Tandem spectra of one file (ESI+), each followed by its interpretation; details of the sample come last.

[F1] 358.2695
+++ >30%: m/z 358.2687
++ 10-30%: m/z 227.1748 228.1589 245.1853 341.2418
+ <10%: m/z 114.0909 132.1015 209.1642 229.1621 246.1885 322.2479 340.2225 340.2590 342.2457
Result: Likely 6-[6-(6-aminohexanoylamino)hexanoylamino]hexanoic acid, NCCCCCC(=O)NCCCCCC(=O)NCCCCCC(=O)O (C18H35N3O4, [M+H]+). tR 3.0 min.
Ranked candidates for C18H35N3O4 [M+H]+: 6-[6-(6-aminohexanoylamino)hexanoylamino]hexanoic acid, NCCCCCC(=O)NCCCCCC(=O)NCCCCCC(=O)O: 0.77 | none of these: 0.23
Annotated peaks: 114.0909 C6H12NO+ | 132.1015 C6H14NO2+ | 209.1642 C12H21N2O+ | 227.1748 C12H23N2O2+ | 228.1589 C12H22NO3+ | 245.1853 C12H25N2O3+ | 322.2479 C18H32N3O2+ | 340.2590 C18H34N3O3+ | 341.2418 C18H33N2O4+ | 358.2687 precursor

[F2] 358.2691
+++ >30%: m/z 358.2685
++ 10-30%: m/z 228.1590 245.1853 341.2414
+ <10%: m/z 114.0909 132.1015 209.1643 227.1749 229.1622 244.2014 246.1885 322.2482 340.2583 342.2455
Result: Likely 6-[6-(6-aminohexanoylamino)hexanoylamino]hexanoic acid, NCCCCCC(=O)NCCCCCC(=O)NCCCCCC(=O)O (C18H35N3O4, [M+H]+). tR 3.0 min.
Ranked candidates for C18H35N3O4 [M+H]+: 6-[6-(6-aminohexanoylamino)hexanoylamino]hexanoic acid, NCCCCCC(=O)NCCCCCC(=O)NCCCCCC(=O)O: 0.78 | none of these: 0.22
Annotated peaks: 114.0909 C6H12NO+ | 132.1015 C6H14NO2+ | 209.1643 C12H21N2O+ | 227.1749 C12H23N2O2+ | 228.1590 C12H22NO3+ | 244.2014 C12H26N3O2+ | 245.1853 C12H25N2O3+ | 322.2482 C18H32N3O2+ | 340.2583 C18H34N3O3+ | 341.2414 C18H33N2O4+ | 358.2685 precursor

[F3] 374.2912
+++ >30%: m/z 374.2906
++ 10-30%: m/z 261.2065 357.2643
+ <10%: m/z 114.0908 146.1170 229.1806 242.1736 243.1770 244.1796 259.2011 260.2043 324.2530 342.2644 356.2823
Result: Best ion formula, uncertain: C19H38N3O4+. What was isolated is the M+2 isotope of that ion. tR 2.9 min.

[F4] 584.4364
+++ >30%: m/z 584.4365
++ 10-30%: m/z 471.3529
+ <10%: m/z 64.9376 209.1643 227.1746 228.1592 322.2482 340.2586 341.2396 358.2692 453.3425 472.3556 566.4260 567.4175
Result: Likely NCCCCCC(=O)NCCCCCC(=O)NCCCCCC(=O)NCCCCCC(=O)NCCCCCC(=O)O (C30H57N5O6, [M+H]+). tR 2.7 min.
Ranked candidates for C30H57N5O6 [M+H]+: NCCCCCC(=O)NCCCCCC(=O)NCCCCCC(=O)NCCCCCC(=O)NCCCCCC(=O)O: 0.74 | none of these: 0.26
Annotated peaks: 209.1643 C12H21N2O+ | 227.1746 C12H23N2O2+ | 228.1592 C12H22NO3+ | 322.2482 C18H32N3O2+ | 340.2586 C18H34N3O3+ | 341.2396 C16H31N5O3+• | 358.2692 C18H36N3O4+ | 453.3425 C24H45N4O4+ | 471.3529 C24H47N4O5+ | 566.4260 C30H56N5O5+ | 584.4365 precursor

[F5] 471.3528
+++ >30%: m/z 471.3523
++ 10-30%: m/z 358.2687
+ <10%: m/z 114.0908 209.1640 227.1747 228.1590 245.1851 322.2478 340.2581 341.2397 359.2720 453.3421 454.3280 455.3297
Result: [M+H]+ of C24H46N4O5; a weak lead is NCCCCCC(=O)NCCCCCC(=O)NCCCCCC(=O)NCCCCCC(=O)O or something close to it. Class: Fatty Acyls. tR 3.2 min.
Ranked candidates for C24H46N4O5 [M+H]+: NCCCCCC(=O)NCCCCCC(=O)NCCCCCC(=O)NCCCCCC(=O)O: 0.44 | none of these: 0.56
Annotated peaks: 114.0908 C6H12NO+ | 209.1640 C12H21N2O+ | 227.1747 C12H23N2O2+ | 228.1590 C12H22NO3+ | 245.1851 C12H25N2O3+ | 322.2478 C18H32N3O2+ | 340.2581 C18H34N3O3+ | 358.2687 C18H36N3O4+ | 453.3421 C24H45N4O4+ | 471.3523 precursor

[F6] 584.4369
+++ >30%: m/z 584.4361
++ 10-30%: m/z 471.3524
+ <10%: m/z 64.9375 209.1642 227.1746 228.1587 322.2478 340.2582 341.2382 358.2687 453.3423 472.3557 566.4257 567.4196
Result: Likely NCCCCCC(=O)NCCCCCC(=O)NCCCCCC(=O)NCCCCCC(=O)NCCCCCC(=O)O (C30H57N5O6, [M+H]+). tR 3.1 min.
Ranked candidates for C30H57N5O6 [M+H]+: NCCCCCC(=O)NCCCCCC(=O)NCCCCCC(=O)NCCCCCC(=O)NCCCCCC(=O)O: 0.74 | none of these: 0.26
Annotated peaks: 209.1642 C12H21N2O+ | 227.1746 C12H23N2O2+ | 228.1587 C12H22NO3+ | 322.2478 C18H32N3O2+ | 340.2582 C18H34N3O3+ | 341.2382 C13H33N4O6+ | 358.2687 C18H36N3O4+ | 453.3423 C24H45N4O4+ | 471.3524 C24H47N4O5+ | 566.4257 C30H56N5O5+ | 584.4361 precursor

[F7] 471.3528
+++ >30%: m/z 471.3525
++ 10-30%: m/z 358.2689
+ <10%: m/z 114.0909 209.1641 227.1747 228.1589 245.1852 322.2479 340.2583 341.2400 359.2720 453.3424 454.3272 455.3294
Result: [M+H]+ of C24H46N4O5; a weak lead is NCCCCCC(=O)NCCCCCC(=O)NCCCCCC(=O)NCCCCCC(=O)O or something close to it. Class: Fatty Acyls. tR 2.7 min.
Ranked candidates for C24H46N4O5 [M+H]+: NCCCCCC(=O)NCCCCCC(=O)NCCCCCC(=O)NCCCCCC(=O)O: 0.44 | none of these: 0.56
Annotated peaks: 114.0909 C6H12NO+ | 209.1641 C12H21N2O+ | 227.1747 C12H23N2O2+ | 228.1589 C12H22NO3+ | 245.1852 C12H25N2O3+ | 322.2479 C18H32N3O2+ | 340.2583 C18H34N3O3+ | 358.2689 C18H36N3O4+ | 453.3424 C24H45N4O4+ | 454.3272 C24H44N3O5+ | 471.3525 precursor

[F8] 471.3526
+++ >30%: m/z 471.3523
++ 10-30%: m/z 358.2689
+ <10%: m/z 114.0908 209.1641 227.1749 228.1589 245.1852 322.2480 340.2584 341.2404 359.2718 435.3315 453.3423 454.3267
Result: Tentatively NCCCCCC(=O)NCCCCCC(=O)NCCCCCC(=O)NCCCCCC(=O)O (C24H46N4O5, [M+H]+). tR 2.3 min.
Ranked candidates for C24H46N4O5 [M+H]+: NCCCCCC(=O)NCCCCCC(=O)NCCCCCC(=O)NCCCCCC(=O)O: 0.67 | none of these: 0.33
Annotated peaks: 114.0908 C6H12NO+ | 209.1641 C12H21N2O+ | 227.1749 C12H23N2O2+ | 228.1589 C12H22NO3+ | 245.1852 C12H25N2O3+ | 322.2480 C18H32N3O2+ | 340.2584 C18H34N3O3+ | 358.2689 C18H36N3O4+ | 435.3315 C24H43N4O3+ | 453.3423 C24H45N4O4+ | 454.3267 C24H44N3O5+ | 471.3523 precursor

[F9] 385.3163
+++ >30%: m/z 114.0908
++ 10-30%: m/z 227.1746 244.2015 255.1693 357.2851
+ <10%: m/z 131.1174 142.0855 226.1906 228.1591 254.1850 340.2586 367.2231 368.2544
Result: Ranked ion formulas (unconfirmed): C20H41N4O3+ 0.34. Mass differences fit C2H4 to 357.2851. Low-mass fragments fit 114.0908 C6H12NO+. tR 3.3 min.

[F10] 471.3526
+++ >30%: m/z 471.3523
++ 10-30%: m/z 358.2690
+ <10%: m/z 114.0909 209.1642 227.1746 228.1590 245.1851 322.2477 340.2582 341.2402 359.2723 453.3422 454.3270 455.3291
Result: Tentatively NCCCCCC(=O)NCCCCCC(=O)NCCCCCC(=O)NCCCCCC(=O)O (C24H46N4O5, [M+H]+). tR 3.5 min.
Ranked candidates for C24H46N4O5 [M+H]+: NCCCCCC(=O)NCCCCCC(=O)NCCCCCC(=O)NCCCCCC(=O)O: 0.67 | none of these: 0.33
Annotated peaks: 114.0909 C6H12NO+ | 209.1642 C12H21N2O+ | 227.1746 C12H23N2O2+ | 228.1590 C12H22NO3+ | 245.1851 C12H25N2O3+ | 322.2477 C18H32N3O2+ | 340.2582 C18H34N3O3+ | 358.2690 C18H36N3O4+ | 453.3422 C24H45N4O4+ | 454.3270 C24H44N3O5+ | 471.3523 precursor

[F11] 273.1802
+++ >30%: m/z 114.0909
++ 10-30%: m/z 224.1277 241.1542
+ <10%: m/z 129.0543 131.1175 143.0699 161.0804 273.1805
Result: Ion C13H25N2O4+, likely [M+H]+ of C13H24N2O4; structure open. Class: Fatty Acyls. tR 3.3 min.
Ranked candidates for C13H24N2O4 [M+H]+: NC(=O)CCCCCNC(=O)CCCCCC(=O)O (in silico): 0.07 | COC(=O)CCCCC(=O)NCCCCCC(N)=O (in silico): 0.05 | none of these: 0.88
Annotated peaks: 114.0909 C6H12NO+ | 129.0543 C6H9O3+ | 131.1175 C6H15N2O+ | 143.0699 C7H11O3+ | 161.0804 C7H13O4+ | 224.1277 C12H18NO3+ | 241.1542 C12H21N2O3+ | 273.1805 precursor

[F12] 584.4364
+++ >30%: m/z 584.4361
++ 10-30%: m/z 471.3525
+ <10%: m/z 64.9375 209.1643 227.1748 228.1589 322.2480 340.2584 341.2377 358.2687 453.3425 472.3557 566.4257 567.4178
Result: Likely NCCCCCC(=O)NCCCCCC(=O)NCCCCCC(=O)NCCCCCC(=O)NCCCCCC(=O)O (C30H57N5O6, [M+H]+). tR 2.8 min.
Ranked candidates for C30H57N5O6 [M+H]+: NCCCCCC(=O)NCCCCCC(=O)NCCCCCC(=O)NCCCCCC(=O)NCCCCCC(=O)O: 0.74 | none of these: 0.26
Annotated peaks: 209.1643 C12H21N2O+ | 227.1748 C12H23N2O2+ | 228.1589 C12H22NO3+ | 322.2480 C18H32N3O2+ | 340.2584 C18H34N3O3+ | 341.2377 C13H33N4O6+ | 358.2687 C18H36N3O4+ | 453.3425 C24H45N4O4+ | 471.3525 C24H47N4O5+ | 566.4257 C30H56N5O5+ | 584.4361 precursor

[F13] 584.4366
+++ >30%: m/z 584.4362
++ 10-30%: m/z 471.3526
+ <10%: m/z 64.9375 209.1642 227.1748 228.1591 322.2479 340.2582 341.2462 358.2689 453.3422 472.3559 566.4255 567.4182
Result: Likely NCCCCCC(=O)NCCCCCC(=O)NCCCCCC(=O)NCCCCCC(=O)NCCCCCC(=O)O (C30H57N5O6, [M+H]+). tR 3.1 min.
Ranked candidates for C30H57N5O6 [M+H]+: NCCCCCC(=O)NCCCCCC(=O)NCCCCCC(=O)NCCCCCC(=O)NCCCCCC(=O)O: 0.74 | none of these: 0.26
Annotated peaks: 209.1642 C12H21N2O+ | 227.1748 C12H23N2O2+ | 228.1591 C12H22NO3+ | 322.2479 C18H32N3O2+ | 340.2582 C18H34N3O3+ | 358.2689 C18H36N3O4+ | 453.3422 C24H45N4O4+ | 471.3526 C24H47N4O5+ | 566.4255 C30H56N5O5+ | 584.4362 precursor

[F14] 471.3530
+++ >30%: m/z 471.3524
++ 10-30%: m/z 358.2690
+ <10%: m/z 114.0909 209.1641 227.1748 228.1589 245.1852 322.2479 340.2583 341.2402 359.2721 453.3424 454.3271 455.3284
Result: [M+H]+ of C24H46N4O5; a weak lead is NCCCCCC(=O)NCCCCCC(=O)NCCCCCC(=O)NCCCCCC(=O)O or something close to it. Class: Fatty Acyls. tR 2.5 min.
Ranked candidates for C24H46N4O5 [M+H]+: NCCCCCC(=O)NCCCCCC(=O)NCCCCCC(=O)NCCCCCC(=O)O: 0.44 | none of these: 0.56
Annotated peaks: 114.0909 C6H12NO+ | 209.1641 C12H21N2O+ | 227.1748 C12H23N2O2+ | 228.1589 C12H22NO3+ | 245.1852 C12H25N2O3+ | 322.2479 C18H32N3O2+ | 340.2583 C18H34N3O3+ | 358.2690 C18H36N3O4+ | 453.3424 C24H45N4O4+ | 454.3271 C24H44N3O5+ | 471.3524 precursor

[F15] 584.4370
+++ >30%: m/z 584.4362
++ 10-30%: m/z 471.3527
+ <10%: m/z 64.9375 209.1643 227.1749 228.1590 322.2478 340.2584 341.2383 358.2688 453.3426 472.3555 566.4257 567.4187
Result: Likely NCCCCCC(=O)NCCCCCC(=O)NCCCCCC(=O)NCCCCCC(=O)NCCCCCC(=O)O (C30H57N5O6, [M+H]+). tR 2.9 min.
Ranked candidates for C30H57N5O6 [M+H]+: NCCCCCC(=O)NCCCCCC(=O)NCCCCCC(=O)NCCCCCC(=O)NCCCCCC(=O)O: 0.74 | none of these: 0.26
Annotated peaks: 209.1643 C12H21N2O+ | 227.1749 C12H23N2O2+ | 228.1590 C12H22NO3+ | 322.2478 C18H32N3O2+ | 340.2584 C18H34N3O3+ | 341.2383 C13H33N4O6+ | 358.2688 C18H36N3O4+ | 453.3426 C24H45N4O4+ | 471.3527 C24H47N4O5+ | 566.4257 C30H56N5O5+ | 584.4362 precursor

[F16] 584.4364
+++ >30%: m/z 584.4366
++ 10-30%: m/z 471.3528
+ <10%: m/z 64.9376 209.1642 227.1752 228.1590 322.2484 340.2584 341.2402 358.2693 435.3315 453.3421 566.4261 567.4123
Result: Likely NCCCCCC(=O)NCCCCCC(=O)NCCCCCC(=O)NCCCCCC(=O)NCCCCCC(=O)O (C30H57N5O6, [M+H]+). tR 2.4 min.
Ranked candidates for C30H57N5O6 [M+H]+: NCCCCCC(=O)NCCCCCC(=O)NCCCCCC(=O)NCCCCCC(=O)NCCCCCC(=O)O: 0.74 | none of these: 0.26
Annotated peaks: 209.1642 C12H21N2O+ | 227.1752 C12H23N2O2+ | 228.1590 C12H22NO3+ | 322.2484 C18H32N3O2+ | 340.2584 C18H34N3O3+ | 341.2402 C16H31N5O3+• | 358.2693 C18H36N3O4+ | 435.3315 C24H43N4O3+ | 453.3421 C24H45N4O4+ | 471.3528 C24H47N4O5+ | 566.4261 C30H56N5O5+ | 584.4366 precursor

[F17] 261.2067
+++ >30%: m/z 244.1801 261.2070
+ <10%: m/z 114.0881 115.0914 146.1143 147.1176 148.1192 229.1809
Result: Ranked ion formulas (unconfirmed): C15H25N4+ 0.58. The first would be C15H24N4 as [M+H]+. Mass differences fit NH3 to 244.1801. tR 2.6 min.

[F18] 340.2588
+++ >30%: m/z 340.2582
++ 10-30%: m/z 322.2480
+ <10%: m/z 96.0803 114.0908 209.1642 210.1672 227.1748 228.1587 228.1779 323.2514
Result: Likely O=C1CCCCCNC(=O)CCCCCNC(=O)CCCCCN1 (C18H33N3O3, [M+H]+). Class: Lactams. tR 3.2 min.
Ranked candidates for C18H33N3O3 [M+H]+: O=C1CCCCCNC(=O)CCCCCNC(=O)CCCCCN1: 0.75 | none of these: 0.25
Annotated peaks: 96.0803 C6H10N+ | 114.0908 C6H12NO+ | 209.1642 C12H21N2O+ | 227.1748 C12H23N2O2+ | 228.1587 C12H22NO3+ | 322.2480 C18H32N3O2+ | 340.2582 precursor

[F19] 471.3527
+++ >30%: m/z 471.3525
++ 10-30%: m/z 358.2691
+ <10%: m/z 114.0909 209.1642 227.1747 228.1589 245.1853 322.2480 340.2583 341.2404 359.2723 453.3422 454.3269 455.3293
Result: Tentatively NCCCCCC(=O)NCCCCCC(=O)NCCCCCC(=O)NCCCCCC(=O)O (C24H46N4O5, [M+H]+). tR 2.3 min.
Ranked candidates for C24H46N4O5 [M+H]+: NCCCCCC(=O)NCCCCCC(=O)NCCCCCC(=O)NCCCCCC(=O)O: 0.67 | none of these: 0.33
Annotated peaks: 114.0909 C6H12NO+ | 209.1642 C12H21N2O+ | 227.1747 C12H23N2O2+ | 228.1589 C12H22NO3+ | 245.1853 C12H25N2O3+ | 322.2480 C18H32N3O2+ | 340.2583 C18H34N3O3+ | 358.2691 C18H36N3O4+ | 453.3422 C24H45N4O4+ | 454.3269 C24H44N3O5+ | 471.3525 precursor

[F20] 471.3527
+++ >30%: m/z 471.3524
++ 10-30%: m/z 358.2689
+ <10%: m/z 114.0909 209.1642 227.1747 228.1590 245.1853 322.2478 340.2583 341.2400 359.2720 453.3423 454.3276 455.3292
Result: [M+H]+ of C24H46N4O5; a weak lead is NCCCCCC(=O)NCCCCCC(=O)NCCCCCC(=O)NCCCCCC(=O)O or something close to it. Class: Fatty Acyls. tR 3.3 min.
Ranked candidates for C24H46N4O5 [M+H]+: NCCCCCC(=O)NCCCCCC(=O)NCCCCCC(=O)NCCCCCC(=O)O: 0.44 | none of these: 0.56
Annotated peaks: 114.0909 C6H12NO+ | 209.1642 C12H21N2O+ | 227.1747 C12H23N2O2+ | 228.1590 C12H22NO3+ | 245.1853 C12H25N2O3+ | 322.2478 C18H32N3O2+ | 340.2583 C18H34N3O3+ | 358.2689 C18H36N3O4+ | 453.3423 C24H45N4O4+ | 454.3276 C24H44N3O5+ | 471.3524 precursor

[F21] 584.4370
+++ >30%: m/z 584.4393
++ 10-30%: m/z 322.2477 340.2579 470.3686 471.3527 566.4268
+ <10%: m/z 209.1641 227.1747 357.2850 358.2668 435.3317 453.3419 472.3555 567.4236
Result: Mass differences fit H2O to 566.4268. tR 3.3 min.

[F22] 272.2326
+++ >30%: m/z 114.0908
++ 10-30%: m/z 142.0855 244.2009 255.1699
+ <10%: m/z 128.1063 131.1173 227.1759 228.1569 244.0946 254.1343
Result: Best ion formula, uncertain: C14H30N3O2+. tR 2.4 min.
Annotated peaks: 114.0908 C6H12NO+ | 128.1063 C7H14NO+ | 131.1173 C6H15N2O+ | 142.0855 C7H12NO2+ | 244.2009 C12H26N3O2+

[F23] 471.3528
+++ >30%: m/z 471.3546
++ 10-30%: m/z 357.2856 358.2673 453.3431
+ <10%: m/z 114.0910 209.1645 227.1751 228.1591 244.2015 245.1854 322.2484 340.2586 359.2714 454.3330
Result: Tentatively NCCCCCC(=O)NCCCCCC(=O)NCCCCCC(=O)NCCCCCC(=O)O (C24H46N4O5, [M+H]+). tR 2.9 min.
Ranked candidates for C24H46N4O5 [M+H]+: NCCCCCC(=O)NCCCCCC(=O)NCCCCCC(=O)NCCCCCC(=O)O: 0.64 | none of these: 0.36
Annotated peaks: 114.0910 C6H12NO+ | 209.1645 C12H21N2O+ | 227.1751 C12H23N2O2+ | 228.1591 C12H22NO3+ | 244.2015 C12H26N3O2+ | 245.1854 C12H25N2O3+ | 322.2484 C18H32N3O2+ | 340.2586 C18H34N3O3+ | 357.2856 C18H37N4O3+ | 358.2673 C18H36N3O4+ | 453.3431 C24H45N4O4+ | 471.3546 precursor

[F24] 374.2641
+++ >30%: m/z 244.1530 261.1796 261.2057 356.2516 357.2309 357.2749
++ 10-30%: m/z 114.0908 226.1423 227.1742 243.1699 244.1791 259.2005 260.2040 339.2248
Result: Low-mass fragments fit 114.0908 C6H12NO+. tR 2.2 min.

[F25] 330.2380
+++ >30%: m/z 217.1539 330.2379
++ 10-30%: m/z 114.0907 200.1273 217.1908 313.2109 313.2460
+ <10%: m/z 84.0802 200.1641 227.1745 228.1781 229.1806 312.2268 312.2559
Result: Best ion formula, uncertain: C16H32N3O4+. This spectrum alone may not be enough to confirm it. tR 2.5 min.
Annotated peaks: 84.0802 C5H10N+ | 114.0907 C6H12NO+ | 200.1273 C10H18NO3+ | 200.1641 C11H22NO2+ | 217.1539 C10H21N2O3+ | 217.1908 C11H25N2O2+ | 227.1745 C12H23N2O2+ | 312.2268 C16H30N3O3+ | 313.2109 C16H29N2O4+ | 330.2379 precursor

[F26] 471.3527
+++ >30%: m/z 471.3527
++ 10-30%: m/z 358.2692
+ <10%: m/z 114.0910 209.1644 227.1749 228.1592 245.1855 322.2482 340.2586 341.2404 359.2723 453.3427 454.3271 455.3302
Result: Tentatively NCCCCCC(=O)NCCCCCC(=O)NCCCCCC(=O)NCCCCCC(=O)O (C24H46N4O5, [M+H]+). tR 2.5 min.
Ranked candidates for C24H46N4O5 [M+H]+: NCCCCCC(=O)NCCCCCC(=O)NCCCCCC(=O)NCCCCCC(=O)O: 0.67 | none of these: 0.33
Annotated peaks: 114.0910 C6H12NO+ | 209.1644 C12H21N2O+ | 227.1749 C12H23N2O2+ | 228.1592 C12H22NO3+ | 245.1855 C12H25N2O3+ | 322.2482 C18H32N3O2+ | 340.2586 C18H34N3O3+ | 358.2692 C18H36N3O4+ | 453.3427 C24H45N4O4+ | 454.3271 C24H44N3O5+ | 471.3527 precursor

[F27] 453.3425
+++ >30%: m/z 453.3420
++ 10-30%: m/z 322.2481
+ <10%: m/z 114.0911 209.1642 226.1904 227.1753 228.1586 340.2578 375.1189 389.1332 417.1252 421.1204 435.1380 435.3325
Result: Best ion formula, uncertain: C24H45N4O4+. tR 2.4 min.
Annotated peaks: 114.0911 C6H12NO+ | 209.1642 C12H21N2O+ | 226.1904 C12H24N3O+ | 227.1753 C12H23N2O2+ | 228.1586 C12H22NO3+ | 322.2481 C18H32N3O2+ | 340.2578 C18H34N3O3+ | 435.3325 C24H43N4O3+ | 453.3420 precursor

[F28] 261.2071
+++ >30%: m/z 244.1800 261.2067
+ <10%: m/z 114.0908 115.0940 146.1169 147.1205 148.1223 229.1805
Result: Ranked ion formulas (unconfirmed): C15H25N4+ 0.23. Mass differences fit NH3 to 244.1800. tR 2.9 min.

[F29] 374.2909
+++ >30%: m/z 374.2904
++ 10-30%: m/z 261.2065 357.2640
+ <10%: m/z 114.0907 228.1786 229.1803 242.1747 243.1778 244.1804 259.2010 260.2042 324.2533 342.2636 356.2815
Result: Mass differences fit NH3 to 357.2640, CH4O to 342.2636. Low-mass fragments fit 114.0907 C6H12NO+. tR 3.1 min.

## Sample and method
Source given for the study: environmental samples
MS platform: Q Exactive
Sample: setting: GOSHIP cruise, Pacific, deep water (>500 m); material: deep seawater dissolved organic matter
Project: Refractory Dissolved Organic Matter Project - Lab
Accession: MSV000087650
